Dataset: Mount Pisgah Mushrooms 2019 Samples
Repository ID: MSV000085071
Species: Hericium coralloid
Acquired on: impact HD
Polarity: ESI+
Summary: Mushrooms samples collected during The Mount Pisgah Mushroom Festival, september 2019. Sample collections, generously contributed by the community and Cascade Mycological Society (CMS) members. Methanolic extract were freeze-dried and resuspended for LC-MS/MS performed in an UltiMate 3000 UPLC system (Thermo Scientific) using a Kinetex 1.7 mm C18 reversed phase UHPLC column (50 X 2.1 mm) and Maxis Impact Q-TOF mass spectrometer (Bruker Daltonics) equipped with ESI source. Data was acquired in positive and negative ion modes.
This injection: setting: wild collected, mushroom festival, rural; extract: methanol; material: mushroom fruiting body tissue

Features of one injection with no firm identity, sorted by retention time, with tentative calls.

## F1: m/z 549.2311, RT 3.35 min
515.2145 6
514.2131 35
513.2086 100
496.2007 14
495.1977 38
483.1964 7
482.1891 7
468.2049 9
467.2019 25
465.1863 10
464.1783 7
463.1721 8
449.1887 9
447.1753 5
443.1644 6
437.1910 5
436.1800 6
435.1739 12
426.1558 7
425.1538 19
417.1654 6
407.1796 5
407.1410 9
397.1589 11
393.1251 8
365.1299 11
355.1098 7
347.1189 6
Neutral losses: 2 H2O to 513.2086, 3 H2O to 495.1977.

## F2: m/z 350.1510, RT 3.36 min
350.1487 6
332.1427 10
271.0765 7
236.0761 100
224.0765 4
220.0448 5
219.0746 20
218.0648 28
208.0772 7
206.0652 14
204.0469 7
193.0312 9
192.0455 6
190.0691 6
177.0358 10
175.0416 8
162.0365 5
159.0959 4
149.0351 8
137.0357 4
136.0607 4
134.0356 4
Ion formula probably C20H20N3O3+. Much of the strong signal is not assigned to this ion.

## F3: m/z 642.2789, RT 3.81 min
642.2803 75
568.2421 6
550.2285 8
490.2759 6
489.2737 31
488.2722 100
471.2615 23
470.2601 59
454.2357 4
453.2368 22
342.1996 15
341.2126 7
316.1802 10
Unknown.
